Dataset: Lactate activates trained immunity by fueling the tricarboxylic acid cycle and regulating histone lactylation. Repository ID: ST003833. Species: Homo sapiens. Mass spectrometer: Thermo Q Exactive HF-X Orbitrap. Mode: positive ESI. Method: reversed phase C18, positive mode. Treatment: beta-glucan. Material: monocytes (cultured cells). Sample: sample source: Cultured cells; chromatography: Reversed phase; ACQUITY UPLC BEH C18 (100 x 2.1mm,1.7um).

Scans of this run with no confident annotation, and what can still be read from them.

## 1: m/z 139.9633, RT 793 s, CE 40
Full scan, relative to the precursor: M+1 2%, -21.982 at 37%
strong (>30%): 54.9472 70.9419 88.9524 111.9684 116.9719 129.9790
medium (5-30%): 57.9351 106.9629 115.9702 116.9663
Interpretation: Likely inorganic or metal-containing ion. Estimated probability 0.80.

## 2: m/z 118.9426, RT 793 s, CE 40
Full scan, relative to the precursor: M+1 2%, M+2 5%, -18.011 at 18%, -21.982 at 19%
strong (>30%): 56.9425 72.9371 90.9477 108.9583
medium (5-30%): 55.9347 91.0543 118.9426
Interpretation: Likely inorganic or metal-containing ion. Estimated probability 0.80.

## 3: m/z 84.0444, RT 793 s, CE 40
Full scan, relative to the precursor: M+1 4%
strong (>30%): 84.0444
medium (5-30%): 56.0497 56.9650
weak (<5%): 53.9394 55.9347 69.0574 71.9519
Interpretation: Likely formula C4H5NO ([M+H]+, ion C4H6NO+). Estimated probability 0.86.
Assigned peaks: 84.0444 C4H6NO+ (precursor); 56.0497 C3H6N+ (CO lost)

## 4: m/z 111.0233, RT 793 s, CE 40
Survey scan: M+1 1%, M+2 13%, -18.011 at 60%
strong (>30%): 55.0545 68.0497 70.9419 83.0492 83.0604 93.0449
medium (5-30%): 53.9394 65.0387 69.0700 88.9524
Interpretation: Not annotated.

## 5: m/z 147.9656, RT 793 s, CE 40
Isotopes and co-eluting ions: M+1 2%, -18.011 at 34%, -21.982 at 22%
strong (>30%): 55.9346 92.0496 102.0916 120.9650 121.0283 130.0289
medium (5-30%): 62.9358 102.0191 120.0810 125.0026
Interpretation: No confident match or formula.

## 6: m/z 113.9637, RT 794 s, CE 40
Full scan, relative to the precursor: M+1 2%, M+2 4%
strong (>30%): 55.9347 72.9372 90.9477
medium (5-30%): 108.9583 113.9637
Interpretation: Likely inorganic or metal-containing ion. Estimated probability 0.80.

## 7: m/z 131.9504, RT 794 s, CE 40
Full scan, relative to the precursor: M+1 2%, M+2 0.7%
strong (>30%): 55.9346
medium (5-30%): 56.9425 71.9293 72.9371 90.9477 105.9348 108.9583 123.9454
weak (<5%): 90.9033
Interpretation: Likely inorganic or metal-containing ion. Estimated probability 0.80.

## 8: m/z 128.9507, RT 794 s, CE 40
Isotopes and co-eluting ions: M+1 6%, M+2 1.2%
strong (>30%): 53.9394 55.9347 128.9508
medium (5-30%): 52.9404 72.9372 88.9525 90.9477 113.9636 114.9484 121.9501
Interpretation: Likely inorganic or metal-containing ion. Estimated probability 0.80.

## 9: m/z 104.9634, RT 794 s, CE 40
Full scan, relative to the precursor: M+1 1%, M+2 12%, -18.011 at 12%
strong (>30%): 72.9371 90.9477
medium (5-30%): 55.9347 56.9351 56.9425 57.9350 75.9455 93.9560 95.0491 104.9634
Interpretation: Likely inorganic or metal-containing ion. Estimated probability 0.80.

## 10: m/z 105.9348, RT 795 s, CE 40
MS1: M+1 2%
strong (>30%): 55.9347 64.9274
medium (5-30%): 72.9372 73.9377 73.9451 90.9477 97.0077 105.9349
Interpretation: Likely inorganic or metal-containing ion. Estimated probability 0.80.

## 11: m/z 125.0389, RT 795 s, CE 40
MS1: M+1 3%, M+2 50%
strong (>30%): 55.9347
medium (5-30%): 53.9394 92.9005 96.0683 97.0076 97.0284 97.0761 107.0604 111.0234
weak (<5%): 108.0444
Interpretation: No annotation.

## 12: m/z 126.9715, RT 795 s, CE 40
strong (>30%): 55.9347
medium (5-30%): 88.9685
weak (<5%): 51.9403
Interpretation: Likely inorganic or metal-containing ion. Estimated probability 0.80. The spectrum may be mixed.

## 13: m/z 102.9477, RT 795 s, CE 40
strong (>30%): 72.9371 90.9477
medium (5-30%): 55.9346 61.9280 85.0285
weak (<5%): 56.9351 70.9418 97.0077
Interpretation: Likely inorganic or metal-containing ion. Estimated probability 0.80. The spectrum may be mixed.

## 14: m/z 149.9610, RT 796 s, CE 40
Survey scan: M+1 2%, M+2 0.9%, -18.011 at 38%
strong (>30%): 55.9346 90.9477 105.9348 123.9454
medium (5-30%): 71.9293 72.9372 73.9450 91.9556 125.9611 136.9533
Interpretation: Likely inorganic or metal-containing ion. Estimated probability 0.80.

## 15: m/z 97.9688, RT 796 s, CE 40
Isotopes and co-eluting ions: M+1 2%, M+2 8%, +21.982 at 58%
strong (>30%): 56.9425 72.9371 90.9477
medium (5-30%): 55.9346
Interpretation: Likely inorganic or metal-containing ion. Estimated probability 0.80.

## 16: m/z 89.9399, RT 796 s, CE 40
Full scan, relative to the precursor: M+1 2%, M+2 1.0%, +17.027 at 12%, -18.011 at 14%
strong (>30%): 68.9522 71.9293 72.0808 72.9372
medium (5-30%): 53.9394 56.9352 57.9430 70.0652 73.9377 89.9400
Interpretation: Likely inorganic or metal-containing ion. Estimated probability 0.80.

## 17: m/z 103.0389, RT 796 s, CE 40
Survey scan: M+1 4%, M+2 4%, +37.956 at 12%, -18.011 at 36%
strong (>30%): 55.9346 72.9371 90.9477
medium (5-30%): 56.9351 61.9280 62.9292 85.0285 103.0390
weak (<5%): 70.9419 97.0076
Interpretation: Likely formula C4H6O3 ([M+H]+, ion C4H7O3+). Some main peaks are unassigned, so the spectrum may be mixed.

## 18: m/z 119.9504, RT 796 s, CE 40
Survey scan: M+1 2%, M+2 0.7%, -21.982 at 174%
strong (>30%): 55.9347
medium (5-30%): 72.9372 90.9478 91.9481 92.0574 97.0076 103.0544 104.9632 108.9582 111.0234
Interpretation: Likely inorganic or metal-containing ion. Estimated probability 0.80.

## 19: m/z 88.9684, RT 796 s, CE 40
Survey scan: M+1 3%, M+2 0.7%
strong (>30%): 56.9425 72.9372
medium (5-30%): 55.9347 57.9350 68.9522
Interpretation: Likely inorganic or metal-containing ion. Estimated probability 0.80.

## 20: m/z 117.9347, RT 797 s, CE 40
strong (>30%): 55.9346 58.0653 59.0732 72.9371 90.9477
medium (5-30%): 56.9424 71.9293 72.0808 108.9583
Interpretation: Reads as iron adduct ion (FeCH2O3+). Estimated probability 0.97. The spectrum may be mixed.

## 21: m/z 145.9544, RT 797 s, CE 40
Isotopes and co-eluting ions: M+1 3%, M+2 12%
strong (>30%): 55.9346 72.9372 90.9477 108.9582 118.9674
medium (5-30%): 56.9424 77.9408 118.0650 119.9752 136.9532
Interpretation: Likely inorganic or metal-containing ion. Estimated probability 0.80.

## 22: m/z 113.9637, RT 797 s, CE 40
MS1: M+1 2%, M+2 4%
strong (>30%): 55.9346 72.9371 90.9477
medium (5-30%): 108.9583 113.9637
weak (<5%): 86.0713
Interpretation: Likely inorganic or metal-containing ion. Estimated probability 0.80.

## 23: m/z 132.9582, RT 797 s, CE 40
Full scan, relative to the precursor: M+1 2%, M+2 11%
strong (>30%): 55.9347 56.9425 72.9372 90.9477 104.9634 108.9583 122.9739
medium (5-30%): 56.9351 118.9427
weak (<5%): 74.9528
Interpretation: Likely inorganic or metal-containing ion. Estimated probability 0.80.

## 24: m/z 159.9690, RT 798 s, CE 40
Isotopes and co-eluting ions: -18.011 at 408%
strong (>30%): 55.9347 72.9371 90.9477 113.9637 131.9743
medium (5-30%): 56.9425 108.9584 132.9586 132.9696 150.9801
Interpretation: Likely inorganic or metal-containing ion. Estimated probability 0.80.

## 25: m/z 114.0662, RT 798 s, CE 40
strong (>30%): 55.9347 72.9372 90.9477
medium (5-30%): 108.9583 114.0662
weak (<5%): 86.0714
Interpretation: Ion formula probably C4H8N3O+. This spectrum alone may not be enough to confirm it. Some main peaks are unassigned, so the spectrum may be mixed. The spectrum may be mixed.

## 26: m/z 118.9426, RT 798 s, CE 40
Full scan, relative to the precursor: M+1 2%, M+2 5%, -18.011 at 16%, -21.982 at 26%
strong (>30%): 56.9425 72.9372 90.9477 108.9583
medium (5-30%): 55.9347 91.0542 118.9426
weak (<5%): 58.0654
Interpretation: Likely inorganic or metal-containing ion. Estimated probability 0.80.

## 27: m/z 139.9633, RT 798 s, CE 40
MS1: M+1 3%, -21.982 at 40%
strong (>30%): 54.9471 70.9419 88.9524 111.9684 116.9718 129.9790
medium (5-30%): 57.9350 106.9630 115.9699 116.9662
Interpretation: Likely inorganic or metal-containing ion. Estimated probability 0.80.

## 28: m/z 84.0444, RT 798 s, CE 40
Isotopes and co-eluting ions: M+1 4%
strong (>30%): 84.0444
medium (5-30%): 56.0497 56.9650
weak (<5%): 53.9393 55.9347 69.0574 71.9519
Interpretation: Likely formula C4H5NO ([M+H]+, ion C4H6NO+). Estimated probability 0.86.
Assigned peaks: 84.0444 C4H6NO+ (precursor); 56.0497 C3H6N+ (CO lost)

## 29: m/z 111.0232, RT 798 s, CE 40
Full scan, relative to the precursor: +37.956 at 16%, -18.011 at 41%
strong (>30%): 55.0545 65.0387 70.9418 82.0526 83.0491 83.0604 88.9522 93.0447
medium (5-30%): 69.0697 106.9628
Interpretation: Unassigned.

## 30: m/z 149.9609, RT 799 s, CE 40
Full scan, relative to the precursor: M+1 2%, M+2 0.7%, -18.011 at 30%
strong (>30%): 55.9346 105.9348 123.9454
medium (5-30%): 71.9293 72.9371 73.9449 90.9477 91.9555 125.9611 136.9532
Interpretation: Likely inorganic or metal-containing ion. Estimated probability 0.80.

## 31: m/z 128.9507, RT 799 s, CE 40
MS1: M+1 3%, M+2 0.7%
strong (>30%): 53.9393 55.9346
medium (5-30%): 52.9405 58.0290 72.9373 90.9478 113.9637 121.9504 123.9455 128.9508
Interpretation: Likely inorganic or metal-containing ion. Estimated probability 0.80.

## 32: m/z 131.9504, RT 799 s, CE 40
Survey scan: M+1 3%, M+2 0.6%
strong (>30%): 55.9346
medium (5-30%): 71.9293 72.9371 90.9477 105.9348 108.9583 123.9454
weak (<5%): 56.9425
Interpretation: Likely inorganic or metal-containing ion. Estimated probability 0.80.

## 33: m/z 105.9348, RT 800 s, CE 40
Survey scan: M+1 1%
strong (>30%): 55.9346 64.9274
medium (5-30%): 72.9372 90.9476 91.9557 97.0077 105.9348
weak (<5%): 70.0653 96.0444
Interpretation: Likely inorganic or metal-containing ion. Estimated probability 0.80.

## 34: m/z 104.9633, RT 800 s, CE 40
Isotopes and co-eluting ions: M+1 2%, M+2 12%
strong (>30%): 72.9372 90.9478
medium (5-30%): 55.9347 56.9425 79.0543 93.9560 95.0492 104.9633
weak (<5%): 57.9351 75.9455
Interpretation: Likely inorganic or metal-containing ion. Estimated probability 0.80.
